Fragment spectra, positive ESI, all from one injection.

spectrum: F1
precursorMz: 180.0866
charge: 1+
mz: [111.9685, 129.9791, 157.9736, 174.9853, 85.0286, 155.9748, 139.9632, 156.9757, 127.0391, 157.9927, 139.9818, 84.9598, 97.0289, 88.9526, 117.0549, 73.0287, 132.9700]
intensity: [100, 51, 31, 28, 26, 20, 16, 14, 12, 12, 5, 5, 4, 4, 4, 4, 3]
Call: Best ion formula, uncertain: C6H14NO5+. Much of the strong signal is not assigned to this ion. Elutes at 13 s.

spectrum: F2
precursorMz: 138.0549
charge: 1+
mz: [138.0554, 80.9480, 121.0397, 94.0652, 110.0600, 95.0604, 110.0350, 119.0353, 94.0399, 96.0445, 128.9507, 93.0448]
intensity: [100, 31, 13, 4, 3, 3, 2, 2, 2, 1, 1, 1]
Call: Best ion formula, uncertain: C7H8NO2+. Elutes at 19 s.

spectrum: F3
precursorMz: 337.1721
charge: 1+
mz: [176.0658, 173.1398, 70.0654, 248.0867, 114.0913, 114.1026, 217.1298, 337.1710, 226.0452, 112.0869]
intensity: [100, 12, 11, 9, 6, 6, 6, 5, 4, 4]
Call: Best ion formula, uncertain: C12H25N4O7+. A better scan would help confirm this. Confidence 0.72. Elutes at 21 s.
Peaks: 70.0654 C4H8N+; 114.0913 C6H12NO+; 114.1026 C5H12N3+; 173.1398 C7H17N4O+; 176.0658 C5H10N3O4+; 217.1298 C8H17N4O3+; 337.1710 C12H25N4O7+ (precursor)

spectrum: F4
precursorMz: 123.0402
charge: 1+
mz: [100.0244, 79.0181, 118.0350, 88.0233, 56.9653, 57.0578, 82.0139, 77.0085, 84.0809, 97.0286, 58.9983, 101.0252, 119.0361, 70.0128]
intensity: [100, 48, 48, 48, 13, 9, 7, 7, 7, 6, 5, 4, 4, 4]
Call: Probably not a sample metabolite as such: magnesium adduct ion, MgC4H7N2O+. A better scan would help confirm this. Confidence 0.85. Elutes at 13 s.

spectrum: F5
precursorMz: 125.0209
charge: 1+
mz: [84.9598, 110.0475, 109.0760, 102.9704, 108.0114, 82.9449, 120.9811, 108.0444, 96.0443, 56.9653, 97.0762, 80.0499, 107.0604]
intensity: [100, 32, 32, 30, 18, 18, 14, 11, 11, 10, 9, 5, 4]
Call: Best ion formula, uncertain: C4H6NaO3+. This ion alone may not settle the call. Much of the strong signal is not assigned to this ion. Elutes at 17 s.

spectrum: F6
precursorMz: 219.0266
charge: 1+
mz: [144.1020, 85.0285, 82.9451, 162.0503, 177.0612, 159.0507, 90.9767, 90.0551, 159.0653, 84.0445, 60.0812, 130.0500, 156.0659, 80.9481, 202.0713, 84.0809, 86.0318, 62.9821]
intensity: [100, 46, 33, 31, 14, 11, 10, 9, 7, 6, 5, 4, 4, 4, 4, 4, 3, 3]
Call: Best ion formula, uncertain: C6H12KO6+. This ion alone may not settle the call. Much of the strong signal is not assigned to this ion. Elutes at 18 s.

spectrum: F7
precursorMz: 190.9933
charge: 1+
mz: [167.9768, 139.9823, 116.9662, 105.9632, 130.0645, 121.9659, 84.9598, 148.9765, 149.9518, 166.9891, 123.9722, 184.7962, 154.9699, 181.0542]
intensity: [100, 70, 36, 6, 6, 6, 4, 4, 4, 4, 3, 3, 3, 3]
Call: Likely inorganic or metal-containing ion. Confidence 0.80. Elutes at 12 s.

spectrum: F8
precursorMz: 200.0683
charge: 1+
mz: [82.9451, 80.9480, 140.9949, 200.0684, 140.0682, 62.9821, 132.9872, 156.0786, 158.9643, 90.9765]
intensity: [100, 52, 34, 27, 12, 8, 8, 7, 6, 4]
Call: Ion formula C7H15KNO3+; adduct and structure open. This ion alone may not settle the call. Much of the strong signal is not assigned to this ion. Elutes at 16 s.

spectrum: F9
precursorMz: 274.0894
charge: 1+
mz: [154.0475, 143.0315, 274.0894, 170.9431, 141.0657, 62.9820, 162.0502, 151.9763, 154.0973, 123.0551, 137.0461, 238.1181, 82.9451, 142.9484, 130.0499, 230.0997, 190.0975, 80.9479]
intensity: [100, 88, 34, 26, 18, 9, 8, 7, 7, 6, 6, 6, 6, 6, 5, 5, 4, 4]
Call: Tentatively CC(NC(C=O)C(O)C(O)C(O)CO)C(=O)O (C9H17NO7, [M+Na]+). A better scan would help confirm this. Confidence 0.68. Elutes at 20 s.
Peaks: 130.0499 C5H8NO3+; 143.0315 C4H8NaO4+; 154.0475 C5H9NNaO3+; 230.0997 C8H17NNaO5+ loss of CO2; 274.0894 C9H17NNaO7+ (precursor)
Possible structures for C9H17NO7 [M+Na]+ (probability): CC(NC(C=O)C(O)C(O)C(O)CO)C(=O)O (0.68); CC(NC1C(O)OC(CO)C(O)C1O)C(=O)O (in silico) (0.03); something else (0.29)

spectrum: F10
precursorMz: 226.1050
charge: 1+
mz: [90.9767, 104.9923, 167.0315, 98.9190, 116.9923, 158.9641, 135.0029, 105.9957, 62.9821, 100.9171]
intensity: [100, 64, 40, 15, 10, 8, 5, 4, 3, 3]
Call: Best ion formula, uncertain: C9H17NNaO4+. Much of the strong signal is not assigned to this ion. Elutes at 17 s.

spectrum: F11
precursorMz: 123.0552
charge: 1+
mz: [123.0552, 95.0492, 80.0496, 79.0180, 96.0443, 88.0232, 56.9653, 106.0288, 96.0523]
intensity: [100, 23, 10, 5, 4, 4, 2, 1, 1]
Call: Ion formula C6H7N2O+; adduct and structure open. Elutes at 21 s.

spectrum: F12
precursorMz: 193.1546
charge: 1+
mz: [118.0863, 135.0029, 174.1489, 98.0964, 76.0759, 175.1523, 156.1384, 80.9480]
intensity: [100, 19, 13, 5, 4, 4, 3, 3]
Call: Best ion formula, uncertain: C8H21N2O3+. This ion alone may not settle the call. Confidence 0.82. Elutes at 20 s.
Peaks: 76.0759 C3H10NO+; 98.0964 C6H12N+ loss of C2H9NO3; 118.0863 C5H12NO2+ loss of C3H9NO

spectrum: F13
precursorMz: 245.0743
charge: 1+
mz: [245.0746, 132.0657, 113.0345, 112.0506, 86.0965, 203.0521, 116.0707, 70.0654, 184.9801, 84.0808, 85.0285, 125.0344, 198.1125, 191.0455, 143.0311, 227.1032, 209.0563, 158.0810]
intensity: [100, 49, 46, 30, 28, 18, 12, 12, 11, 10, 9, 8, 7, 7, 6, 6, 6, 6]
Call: Low-mass fragments fit 132.0657 C5H10NO3+, 116.0707 C5H10NO2+, 112.0506 C4H6N3O+, 85.0285 C4H5O2+. No formula scored well. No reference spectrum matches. Elutes at 20 s.

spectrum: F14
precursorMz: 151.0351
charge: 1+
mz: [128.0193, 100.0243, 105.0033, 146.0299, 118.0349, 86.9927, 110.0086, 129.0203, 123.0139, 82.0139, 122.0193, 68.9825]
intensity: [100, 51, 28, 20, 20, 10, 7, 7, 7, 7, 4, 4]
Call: Probably not a sample metabolite as such: magnesium adduct ion, MgC5H7N2O2+. Confidence 0.79. Elutes at 13 s.

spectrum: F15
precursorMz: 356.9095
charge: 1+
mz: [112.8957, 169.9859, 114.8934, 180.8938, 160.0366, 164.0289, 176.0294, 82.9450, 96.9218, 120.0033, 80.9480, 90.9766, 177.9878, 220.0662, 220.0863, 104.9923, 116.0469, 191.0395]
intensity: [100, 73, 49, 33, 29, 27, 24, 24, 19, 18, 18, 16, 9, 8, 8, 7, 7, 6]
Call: Likely inorganic or metal-containing ion. Confidence 0.80. Elutes at 14 s.

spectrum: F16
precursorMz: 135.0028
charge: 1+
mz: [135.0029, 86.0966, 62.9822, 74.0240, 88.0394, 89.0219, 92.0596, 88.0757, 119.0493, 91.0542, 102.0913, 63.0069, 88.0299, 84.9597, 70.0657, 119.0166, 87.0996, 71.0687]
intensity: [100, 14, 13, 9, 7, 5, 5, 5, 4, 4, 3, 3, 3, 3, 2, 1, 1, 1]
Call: No formula scored well. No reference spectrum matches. Elutes at 19 s.

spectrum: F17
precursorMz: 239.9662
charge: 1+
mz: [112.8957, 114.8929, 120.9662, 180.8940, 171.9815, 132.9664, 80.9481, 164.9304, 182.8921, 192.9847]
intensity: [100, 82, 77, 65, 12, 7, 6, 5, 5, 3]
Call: Likely inorganic or metal-containing ion. Confidence 0.80. Elutes at 14 s.

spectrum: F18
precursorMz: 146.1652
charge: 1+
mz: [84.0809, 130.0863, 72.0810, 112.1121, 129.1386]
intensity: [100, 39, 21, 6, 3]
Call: spermidine, NCCCCNCCCN; C7H19N3, [M+H]+. No standard was run. Much of the strong signal is not assigned to this ion. Elutes at 13 s.

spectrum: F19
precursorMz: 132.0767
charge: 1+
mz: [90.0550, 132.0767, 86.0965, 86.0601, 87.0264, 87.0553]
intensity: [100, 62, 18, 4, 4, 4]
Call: [M+H]+ of C4H9N3O2, probably Creatine, CN(CC(=O)O)C(=N)N. Class: Carboxylic acids and derivatives. Confidence 0.89. Elutes at 19 s.
Peaks: 90.0550 C3H8NO2+ loss of CH2N2; 132.0767 C4H10N3O2+ (precursor)
Possible structures for C4H9N3O2 [M+H]+ (probability): Creatine, CN(CC(=O)O)C(=N)N (0.89); something else (0.11)

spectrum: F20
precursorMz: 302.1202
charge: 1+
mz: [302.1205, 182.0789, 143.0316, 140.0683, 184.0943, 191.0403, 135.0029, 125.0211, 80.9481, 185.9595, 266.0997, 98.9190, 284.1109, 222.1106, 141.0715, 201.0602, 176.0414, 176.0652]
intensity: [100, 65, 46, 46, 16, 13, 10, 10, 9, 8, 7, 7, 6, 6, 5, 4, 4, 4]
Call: Best ion formula, uncertain: C11H21NNaO7+. Confidence 0.55. Elutes at 17 s.
Peaks: 125.0211 C4H6NaO3+; 140.0683 C5H11NNaO2+; 143.0316 C4H8NaO4+; 182.0789 C7H13NNaO3+; 184.0943 C7H15NNaO3+; 222.1106 C10H17NNaO3+ loss of CH4O4; 284.1109 C11H19NNaO6+ loss of H2O; 302.1205 C11H21NNaO7+ (precursor)
Possible structures for C11H21NO7 [M+Na]+ (probability): CC(C)C(NC(C=O)C(O)C(O)C(O)CO)C(=O)O (0.30); something else (0.70)

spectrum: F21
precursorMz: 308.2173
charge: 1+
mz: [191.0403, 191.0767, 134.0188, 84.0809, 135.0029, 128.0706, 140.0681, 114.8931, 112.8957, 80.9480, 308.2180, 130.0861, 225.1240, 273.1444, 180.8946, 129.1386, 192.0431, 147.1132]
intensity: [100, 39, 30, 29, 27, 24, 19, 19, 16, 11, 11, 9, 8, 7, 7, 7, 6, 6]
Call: Ion formula C13H30N3O5+; adduct and structure open. A better scan would help confirm this. Much of the strong signal is not assigned to this ion. Elutes at 15 s.

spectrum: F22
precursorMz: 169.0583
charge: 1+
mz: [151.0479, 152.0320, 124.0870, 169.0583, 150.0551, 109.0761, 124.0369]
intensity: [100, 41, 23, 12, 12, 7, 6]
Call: [M+Na]+ of C5H10N2O3, probably Glutamine, NC(=O)CCC(N)C(=O)O. Confidence 0.82. Elutes at 18 s.
Peaks: 124.0369 C4H7NNaO2+ loss of CH3NO; 151.0479 C5H8N2NaO2+ loss of H2O; 152.0320 C5H7NNaO3+ loss of NH3; 169.0583 C5H10N2NaO3+ (precursor)
Possible structures for C5H10N2O3 [M+Na]+ (probability): Glutamine, NC(=O)CCC(N)C(=O)O (0.82); something else (0.18)

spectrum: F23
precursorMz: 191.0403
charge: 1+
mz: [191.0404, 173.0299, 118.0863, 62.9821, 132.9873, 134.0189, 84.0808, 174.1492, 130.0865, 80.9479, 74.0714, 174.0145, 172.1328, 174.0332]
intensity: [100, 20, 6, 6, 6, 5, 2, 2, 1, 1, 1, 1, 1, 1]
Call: Precursor loses H2O to 173.0299. No formula scored well. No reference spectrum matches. Elutes at 17 s.

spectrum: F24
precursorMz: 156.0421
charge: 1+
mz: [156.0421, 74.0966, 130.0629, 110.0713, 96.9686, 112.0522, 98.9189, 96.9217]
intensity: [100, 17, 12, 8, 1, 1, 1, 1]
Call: Likely inorganic or metal-containing ion. A better scan would help confirm this. Confidence 0.78. Elutes at 14 s.

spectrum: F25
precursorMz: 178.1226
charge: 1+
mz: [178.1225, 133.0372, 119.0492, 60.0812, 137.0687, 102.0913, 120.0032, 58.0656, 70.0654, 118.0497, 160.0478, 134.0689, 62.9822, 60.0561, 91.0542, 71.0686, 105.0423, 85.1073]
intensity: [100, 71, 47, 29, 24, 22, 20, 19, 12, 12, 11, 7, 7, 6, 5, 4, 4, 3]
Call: Best ion formula, uncertain: C11H16NO+. A better scan would help confirm this. Elutes at 14 s.
